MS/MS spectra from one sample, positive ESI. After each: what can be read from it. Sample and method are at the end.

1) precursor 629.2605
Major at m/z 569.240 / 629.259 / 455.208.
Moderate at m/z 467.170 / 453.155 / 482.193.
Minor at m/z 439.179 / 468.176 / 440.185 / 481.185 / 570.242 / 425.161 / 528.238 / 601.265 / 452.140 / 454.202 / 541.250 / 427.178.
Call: Ion formula probably C34H37N4O8+. Energy setting: 27.5.
Fragment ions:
- 453.155 = C25H25O8+
- 455.208 = C27H27N4O3+
- 467.170 = C26H27O8+
- 482.193 = C25H28N3O7+
- 528.238 = C32H34NO6+
- 569.240 = C32H33N4O6+ (C2H4O2 lost)
- 629.259 = C34H37N4O8+ (precursor)

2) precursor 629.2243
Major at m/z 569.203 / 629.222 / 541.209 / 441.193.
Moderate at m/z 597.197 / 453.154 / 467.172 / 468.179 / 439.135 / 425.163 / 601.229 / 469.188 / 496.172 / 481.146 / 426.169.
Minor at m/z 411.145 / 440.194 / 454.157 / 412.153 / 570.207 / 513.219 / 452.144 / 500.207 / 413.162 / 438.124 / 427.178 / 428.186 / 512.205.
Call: Ion formula probably C33H33N4O9+. Energy setting: 27.5.
Fragment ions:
- 425.163 = C27H23NO4+•
- 441.193 = C26H25N4O3+
- 453.154 = C25H25O8+
- 467.172 = C27H23N4O4+
- 496.172 = C25H26N3O8+
- 500.207 = C30H30NO6+
- 541.209 = C30H29N4O6+ (C3H4O3 lost)
- 569.203 = C31H29N4O7+ (C2H4O2 lost)
- 601.229 = C32H33N4O8+ (CO lost)
- 629.222 = C33H33N4O9+ (precursor)

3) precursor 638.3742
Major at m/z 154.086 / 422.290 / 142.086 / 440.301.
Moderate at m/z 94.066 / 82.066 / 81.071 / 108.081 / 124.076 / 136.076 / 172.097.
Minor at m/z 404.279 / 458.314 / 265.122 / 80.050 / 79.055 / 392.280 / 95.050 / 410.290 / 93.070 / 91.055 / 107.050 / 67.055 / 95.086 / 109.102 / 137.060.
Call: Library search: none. No confident formula. Small ions: 172.097 C8H14NO3+, 154.086 C8H12NO2+, 142.086 C7H12NO2+, 136.076 C8H10NO+, 124.076 C7H10NO+, 108.081 C7H10N+, 95.050 C6H7O+, 94.066 C6H8N+. Energy setting: 27.5.

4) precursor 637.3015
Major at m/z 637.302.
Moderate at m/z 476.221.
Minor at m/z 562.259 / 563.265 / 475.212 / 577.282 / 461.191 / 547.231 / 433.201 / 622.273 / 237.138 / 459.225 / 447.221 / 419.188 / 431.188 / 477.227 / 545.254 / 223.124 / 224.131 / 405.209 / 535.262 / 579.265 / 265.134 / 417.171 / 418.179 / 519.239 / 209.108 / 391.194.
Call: C37H41N4O6+; most likely C37H40N4O6 as [M+H]+. No structure assigned. Energy setting: 27.5.
Fragment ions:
- 209.108 = C14H13N2+
- 223.124 = C15H15N2+
- 224.131 = C15H16N2+•
- 237.138 = C16H17N2+
- 265.134 = C17H17N2O+
- 391.194 = C28H25NO+•
- 405.209 = C27H25N4+
- 431.188 = C28H23N4O+
- 433.201 = C27H29O5+
- 447.221 = C31H29NO2+•
- 459.225 = C23H31N4O6+
- 461.191 = C35H25O+
- 475.212 = C29H31O6+
- 477.227 = C29H33O6+
- 519.239 = C32H31N4O3+
- 545.254 = C31H35N3O6+•
- 562.259 = C36H36NO5+ (CH5N3O lost)
- 563.265 = C34H35N4O4+ (C3H6O2 lost)
- 577.282 = C35H37N4O4+ (C2H4O2 lost)
- 637.302 = C37H41N4O6+ (precursor)

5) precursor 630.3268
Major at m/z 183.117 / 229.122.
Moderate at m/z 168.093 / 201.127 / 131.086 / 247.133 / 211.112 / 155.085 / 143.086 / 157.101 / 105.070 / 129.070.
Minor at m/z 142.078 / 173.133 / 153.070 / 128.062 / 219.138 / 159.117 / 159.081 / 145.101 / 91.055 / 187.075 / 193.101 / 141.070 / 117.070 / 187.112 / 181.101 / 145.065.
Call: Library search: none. Candidate ion formulas, none certain: C34H48NO10+, score 0.76. Assuming C34H48NO10+: fragments: 247.133 C15H19O3+, 229.122 C15H17O2+, 219.138 C14H19O2+, 211.112 C15H15O+, 201.127 C14H17O+, 193.101 C15H13+, 187.112 C13H15O+, 187.075 C12H11O2+, 183.117 C14H15+, 181.101 C14H13+, 173.133 C13H17+, 159.117 C12H15+, 159.081 C11H11O+, 157.101 C12H13+, 155.085 C12H11+, 153.070 C12H9+, 145.101 C11H13+, 145.065 C10H9O+, 143.086 C11H11+, 141.070 C11H9+, 131.086 C10H11+, 129.070 C10H9+, 117.070 C9H9+, 105.070 C8H9+, 91.055 C7H7+. Energy setting: 27.5.

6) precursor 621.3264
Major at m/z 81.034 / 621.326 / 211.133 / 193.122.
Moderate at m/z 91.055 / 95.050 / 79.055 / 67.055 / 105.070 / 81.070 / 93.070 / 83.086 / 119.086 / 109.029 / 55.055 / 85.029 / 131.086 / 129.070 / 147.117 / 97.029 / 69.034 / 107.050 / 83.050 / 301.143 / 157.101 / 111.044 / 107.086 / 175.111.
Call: Ion formula probably C33H49O11+. Energy setting: 27.5.
Fragment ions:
- 55.055 = C4H7+
- 67.055 = C5H7+
- 69.034 = C4H5O+
- 79.055 = C6H7+
- 81.034 = C5H5O+
- 81.070 = C6H9+
- 83.050 = C5H7O+
- 83.086 = C6H11+
- 85.029 = C4H5O2+
- 91.055 = C7H7+
- 93.070 = C7H9+
- 95.050 = C6H7O+
- 97.029 = C5H5O2+
- 105.070 = C8H9+
- 107.050 = C7H7O+
- 107.086 = C8H11+
- 109.029 = C6H5O2+
- 111.044 = C6H7O2+
- 119.086 = C9H11+
- 129.070 = C10H9+
- 131.086 = C10H11+
- 147.117 = C11H15+
- 157.101 = C12H13+
- 175.111 = C12H15O+
- 193.122 = C12H17O2+
- 211.133 = C12H19O3+
- 621.326 = C33H49O11+ (precursor)

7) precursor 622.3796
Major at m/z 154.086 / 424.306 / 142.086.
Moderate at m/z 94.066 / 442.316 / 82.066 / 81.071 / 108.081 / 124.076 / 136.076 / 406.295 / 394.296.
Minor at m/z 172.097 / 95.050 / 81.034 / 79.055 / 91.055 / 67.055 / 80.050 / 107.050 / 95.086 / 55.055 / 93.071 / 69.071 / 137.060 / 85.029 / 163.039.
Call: Ion formula probably C30H56NO12+. Energy setting: 27.5.
Fragment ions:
- 55.055 = C4H7+
- 67.055 = C5H7+
- 79.055 = C6H7+
- 80.050 = C5H6N+
- 81.034 = C5H5O+
- 81.071 = C6H9+
- 82.066 = C5H8N+
- 91.055 = C7H7+
- 93.071 = C7H9+
- 94.066 = C6H8N+
- 95.050 = C6H7O+
- 95.086 = C7H11+
- 107.050 = C7H7O+
- 108.081 = C7H10N+
- 124.076 = C7H10NO+
- 136.076 = C8H10NO+
- 142.086 = C7H12NO2+
- 154.086 = C8H12NO2+
- 172.097 = C8H14NO3+
- 394.296 = C23H40NO4+
- 424.306 = C24H42NO5+
- 442.316 = C24H44NO6+

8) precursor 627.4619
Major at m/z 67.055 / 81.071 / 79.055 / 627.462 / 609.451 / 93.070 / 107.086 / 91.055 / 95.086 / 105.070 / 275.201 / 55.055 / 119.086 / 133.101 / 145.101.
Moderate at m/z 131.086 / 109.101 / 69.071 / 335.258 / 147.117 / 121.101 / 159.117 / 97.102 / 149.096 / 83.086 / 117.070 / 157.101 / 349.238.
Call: Ion formula probably C39H63O6+. Energy setting: 27.5.
Fragment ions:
- 55.055 = C4H7+
- 67.055 = C5H7+
- 69.071 = C5H9+
- 79.055 = C6H7+
- 81.071 = C6H9+
- 83.086 = C6H11+
- 91.055 = C7H7+
- 93.070 = C7H9+
- 95.086 = C7H11+
- 97.102 = C7H13+
- 105.070 = C8H9+
- 107.086 = C8H11+
- 109.101 = C8H13+
- 117.070 = C9H9+
- 119.086 = C9H11+
- 121.101 = C9H13+
- 131.086 = C10H11+
- 133.101 = C10H13+
- 145.101 = C11H13+
- 147.117 = C11H15+
- 149.096 = C10H13O+
- 157.101 = C12H13+
- 159.117 = C12H15+
- 275.201 = C18H27O2+
- 335.258 = C21H35O3+
- 349.238 = C21H33O4+
- 609.451 = C39H61O5+ (H2O lost)
- 627.462 = C39H63O6+ (precursor)

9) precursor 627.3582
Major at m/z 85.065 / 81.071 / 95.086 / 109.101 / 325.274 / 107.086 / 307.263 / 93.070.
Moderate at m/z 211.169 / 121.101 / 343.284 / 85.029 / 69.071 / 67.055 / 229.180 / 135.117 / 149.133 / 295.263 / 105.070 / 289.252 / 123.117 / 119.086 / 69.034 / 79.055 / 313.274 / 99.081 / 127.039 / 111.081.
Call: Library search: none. No confident formula. Small ions: 149.133 C11H17+, 135.117 C10H15+, 127.039 C6H7O3+, 123.117 C9H15+, 121.101 C9H13+, 119.086 C9H11+, 111.081 C7H11O+, 109.101 C8H13+, 107.086 C8H11+, 105.070 C8H9+, 99.081 C6H11O+, 95.086 C7H11+, 93.070 C7H9+. Energy setting: 27.5.

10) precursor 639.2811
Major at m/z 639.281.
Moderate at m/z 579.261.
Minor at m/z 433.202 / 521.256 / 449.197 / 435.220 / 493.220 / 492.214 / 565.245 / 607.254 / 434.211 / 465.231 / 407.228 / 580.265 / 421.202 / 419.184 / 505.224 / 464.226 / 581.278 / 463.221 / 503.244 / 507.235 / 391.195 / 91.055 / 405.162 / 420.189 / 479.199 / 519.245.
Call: Ion formula probably C36H39N4O7+. Energy setting: 27.5.
Fragment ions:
- 91.055 = C7H7+
- 419.184 = C24H25N3O4+•
- 434.211 = C30H28NO2+
- 435.220 = C30H29NO2+•
- 465.231 = C31H31NO3+•
- 492.214 = C27H30N3O6+
- 493.220 = C27H31N3O6+•
- 521.256 = C32H33N4O3+
- 565.245 = C33H33N4O5+ (C3H6O2 lost)
- 579.261 = C34H35N4O5+ (C2H4O2 lost)
- 639.281 = C36H39N4O7+ (precursor)
Ranked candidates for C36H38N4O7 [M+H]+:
- CCC1=C(C)C2=NC1=CC1=NC3=C(C4=NC(=CC5=NC(=C2)C(C)=C5C)C(C)C4CCC(=O)OC)C(OC)(C(=O)OC)OC(=O)C3=C1C (in silico) 6%
- C=CC1=C(C)C2=CC3=NC(=C(C)C3=CO)C=C3NC(=C(CC(=O)OC)C4=NC(=CC1=N2)C(C)=C4C(=O)OC)C(CCC(=O)OC)C3C 4%
- none of these 90%

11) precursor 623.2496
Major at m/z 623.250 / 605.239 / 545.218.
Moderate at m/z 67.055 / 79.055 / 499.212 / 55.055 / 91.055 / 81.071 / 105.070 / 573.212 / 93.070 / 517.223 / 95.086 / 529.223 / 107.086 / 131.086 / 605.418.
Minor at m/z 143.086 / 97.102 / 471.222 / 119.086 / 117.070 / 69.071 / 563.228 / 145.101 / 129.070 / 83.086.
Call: C35H35N4O7+; most likely C35H34N4O7 as [M+H]+. No structure assigned. Energy setting: 27.5.
Fragment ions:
- 55.055 = C4H7+
- 67.055 = C5H7+
- 69.071 = C5H9+
- 79.055 = C6H7+
- 81.071 = C6H9+
- 83.086 = C6H11+
- 91.055 = C7H7+
- 93.070 = C7H9+
- 95.086 = C7H11+
- 97.102 = C7H13+
- 105.070 = C8H9+
- 107.086 = C8H11+
- 117.070 = C9H9+
- 119.086 = C9H11+
- 129.070 = C10H9+
- 131.086 = C10H11+
- 143.086 = C11H11+
- 145.101 = C11H13+
- 545.218 = C33H29N4O4+ (C2H6O3 lost)
- 573.212 = C34H29N4O5+ (CH6O2 lost)
- 605.239 = C35H33N4O6+ (H2O lost)
- 623.250 = C35H35N4O7+ (precursor)

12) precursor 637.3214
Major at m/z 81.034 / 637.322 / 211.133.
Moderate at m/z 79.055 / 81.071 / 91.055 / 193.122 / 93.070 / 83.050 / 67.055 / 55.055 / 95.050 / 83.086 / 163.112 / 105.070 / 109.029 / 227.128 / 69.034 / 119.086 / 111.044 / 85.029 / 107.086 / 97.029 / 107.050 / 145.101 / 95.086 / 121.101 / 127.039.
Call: Ion formula probably C33H49O12+. Energy setting: 27.5.
Fragment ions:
- 55.055 = C4H7+
- 67.055 = C5H7+
- 69.034 = C4H5O+
- 79.055 = C6H7+
- 81.034 = C5H5O+
- 81.071 = C6H9+
- 83.050 = C5H7O+
- 83.086 = C6H11+
- 85.029 = C4H5O2+
- 91.055 = C7H7+
- 93.070 = C7H9+
- 95.050 = C6H7O+
- 95.086 = C7H11+
- 97.029 = C5H5O2+
- 105.070 = C8H9+
- 107.050 = C7H7O+
- 107.086 = C8H11+
- 109.029 = C6H5O2+
- 111.044 = C6H7O2+
- 119.086 = C9H11+
- 121.101 = C9H13+
- 127.039 = C6H7O3+
- 145.101 = C11H13+
- 163.112 = C11H15O+
- 193.122 = C12H17O2+
- 211.133 = C12H19O3+
- 227.128 = C12H19O4+
- 637.322 = C33H49O12+ (precursor)

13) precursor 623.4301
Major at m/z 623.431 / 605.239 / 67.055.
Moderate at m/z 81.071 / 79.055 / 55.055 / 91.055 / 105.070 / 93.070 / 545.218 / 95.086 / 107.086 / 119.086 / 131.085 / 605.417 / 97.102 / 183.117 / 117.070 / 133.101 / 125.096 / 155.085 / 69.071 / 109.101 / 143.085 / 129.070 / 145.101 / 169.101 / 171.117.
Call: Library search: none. No confident formula. Small ions: 171.117 C13H15+, 169.101 C13H13+, 155.085 C12H11+, 145.101 C11H13+, 143.085 C11H11+, 133.101 C10H13+, 131.085 C10H11+, 129.070 C10H9+, 125.096 C8H13O+, 119.086 C9H11+, 117.070 C9H9+, 109.101 C8H13+, 107.086 C8H11+, 105.070 C8H9+, 97.102 C7H13+, 95.086 C7H11+, 93.070 C7H9+. Energy setting: 27.5.

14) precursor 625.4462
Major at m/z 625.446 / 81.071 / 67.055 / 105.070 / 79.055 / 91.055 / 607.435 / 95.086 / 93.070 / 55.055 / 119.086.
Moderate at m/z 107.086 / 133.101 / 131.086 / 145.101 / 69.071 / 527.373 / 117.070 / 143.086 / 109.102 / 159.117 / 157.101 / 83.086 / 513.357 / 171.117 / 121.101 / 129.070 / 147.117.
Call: Ion formula probably C39H61O6+. Energy setting: 27.5.
Fragment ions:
- 55.055 = C4H7+
- 67.055 = C5H7+
- 69.071 = C5H9+
- 79.055 = C6H7+
- 81.071 = C6H9+
- 83.086 = C6H11+
- 91.055 = C7H7+
- 93.070 = C7H9+
- 95.086 = C7H11+
- 105.070 = C8H9+
- 107.086 = C8H11+
- 109.102 = C8H13+
- 117.070 = C9H9+
- 119.086 = C9H11+
- 121.101 = C9H13+
- 129.070 = C10H9+
- 131.086 = C10H11+
- 133.101 = C10H13+
- 143.086 = C11H11+
- 145.101 = C11H13+
- 147.117 = C11H15+
- 157.101 = C12H13+
- 159.117 = C12H15+
- 171.117 = C13H15+
- 513.357 = C32H49O5+
- 527.373 = C33H51O5+ (C6H10O lost)
- 607.435 = C39H59O5+ (H2O lost)
- 625.446 = C39H61O6+ (precursor)

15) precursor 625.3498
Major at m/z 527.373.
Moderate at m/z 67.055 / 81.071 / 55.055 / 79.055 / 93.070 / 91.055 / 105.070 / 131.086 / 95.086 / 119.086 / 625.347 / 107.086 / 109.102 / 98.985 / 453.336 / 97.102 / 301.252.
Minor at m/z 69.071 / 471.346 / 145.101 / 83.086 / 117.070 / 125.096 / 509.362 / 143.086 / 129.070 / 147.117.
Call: Tentatively the lipid PA 30:6;O (C33H53O9P, [M+H]+). Energy setting: 27.5.
Fragment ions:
- 55.055 = C4H7+
- 67.055 = C5H7+
- 69.071 = C5H9+
- 79.055 = C6H7+
- 81.071 = C6H9+
- 83.086 = C6H11+
- 91.055 = C7H7+
- 93.070 = C7H9+
- 95.086 = C7H11+
- 97.102 = C7H13+
- 98.985 = H4O4P+
- 105.070 = C8H9+
- 107.086 = C8H11+
- 109.102 = C8H13+
- 117.070 = C9H9+
- 119.086 = C9H11+
- 125.096 = C8H13O+
- 129.070 = C10H9+
- 131.086 = C10H11+
- 143.086 = C11H11+
- 145.101 = C11H13+
- 147.117 = C11H15+
- 301.252 = C21H33O+
- 527.373 = C33H51O5+ (H3PO4 lost)
- 625.347 = C33H54O9P+ (precursor)

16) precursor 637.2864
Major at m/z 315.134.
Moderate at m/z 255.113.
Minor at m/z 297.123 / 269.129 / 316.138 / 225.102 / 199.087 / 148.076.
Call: Ion formula probably C33H41N4O9+. Energy setting: 27.5.
Fragment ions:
- 255.113 = C15H15N2O2+
- 269.129 = C16H17N2O2+
- 297.123 = C17H17N2O3+
- 315.134 = C17H19N2O4+

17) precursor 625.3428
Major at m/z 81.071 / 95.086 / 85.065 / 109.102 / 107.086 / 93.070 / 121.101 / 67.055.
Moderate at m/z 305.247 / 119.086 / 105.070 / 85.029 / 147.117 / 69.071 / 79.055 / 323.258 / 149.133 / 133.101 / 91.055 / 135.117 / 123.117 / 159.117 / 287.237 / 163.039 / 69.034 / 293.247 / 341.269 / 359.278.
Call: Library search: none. No confident formula. Small ions: 159.117 C12H15+, 149.133 C11H17+, 147.117 C11H15+, 135.117 C10H15+, 133.101 C10H13+, 123.117 C9H15+, 121.101 C9H13+, 119.086 C9H11+, 109.102 C8H13+, 107.086 C8H11+, 105.070 C8H9+, 95.086 C7H11+, 91.055 C7H7+. Possible markers: 91.055 (benzyl or tropylium). Energy setting: 27.5.

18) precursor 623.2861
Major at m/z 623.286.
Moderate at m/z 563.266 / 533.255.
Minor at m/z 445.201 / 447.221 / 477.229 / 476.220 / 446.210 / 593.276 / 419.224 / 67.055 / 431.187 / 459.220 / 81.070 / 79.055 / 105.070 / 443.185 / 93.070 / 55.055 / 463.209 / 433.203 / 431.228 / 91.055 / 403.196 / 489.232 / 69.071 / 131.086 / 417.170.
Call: Ion formula probably C36H39N4O6+. Energy setting: 27.5.
Fragment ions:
- 55.055 = C4H7+
- 67.055 = C5H7+
- 69.071 = C5H9+
- 79.055 = C6H7+
- 81.070 = C6H9+
- 91.055 = C7H7+
- 93.070 = C7H9+
- 105.070 = C8H9+
- 131.086 = C10H11+
- 419.224 = C28H27N4+
- 431.228 = C22H31N4O5+
- 433.203 = C28H25N4O+
- 443.185 = C28H27O5+
- 445.201 = C28H29O5+
- 447.221 = C31H29NO2+•
- 459.220 = C32H29NO2+•
- 477.229 = C30H29N4O2+
- 533.255 = C33H33N4O3+ (C3H6O3 lost)
- 563.266 = C34H35N4O4+ (C2H4O2 lost)
- 593.276 = C35H37N4O5+ (CH2O lost)
- 623.286 = C36H39N4O6+ (precursor)

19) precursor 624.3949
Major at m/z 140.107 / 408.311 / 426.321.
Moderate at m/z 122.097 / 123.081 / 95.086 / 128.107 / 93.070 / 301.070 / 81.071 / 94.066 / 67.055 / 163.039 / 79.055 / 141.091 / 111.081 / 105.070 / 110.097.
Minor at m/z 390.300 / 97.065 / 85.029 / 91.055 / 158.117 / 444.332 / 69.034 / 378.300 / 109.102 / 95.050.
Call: Ion formula probably C30H58NO12+. Energy setting: 27.5.
Fragment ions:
- 67.055 = C5H7+
- 69.034 = C4H5O+
- 79.055 = C6H7+
- 81.071 = C6H9+
- 85.029 = C4H5O2+
- 91.055 = C7H7+
- 93.070 = C7H9+
- 94.066 = C6H8N+
- 95.050 = C6H7O+
- 95.086 = C7H11+
- 97.065 = C6H9O+
- 105.070 = C8H9+
- 109.102 = C8H13+
- 110.097 = C7H12N+
- 111.081 = C7H11O+
- 122.097 = C8H12N+
- 123.081 = C8H11O+
- 128.107 = C7H14NO+
- 140.107 = C8H14NO+
- 141.091 = C8H13O2+
- 158.117 = C8H16NO2+
- 163.039 = C9H7O3+
- 301.070 = C16H13O6+
- 426.321 = C24H44NO5+
- 444.332 = C24H46NO6+

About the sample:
Study organism: Liriodendron chinense
MS platform: Q Exactive
Title: Reference metabolome of Liriodendron chinense, several tissues, redundant spectra removed
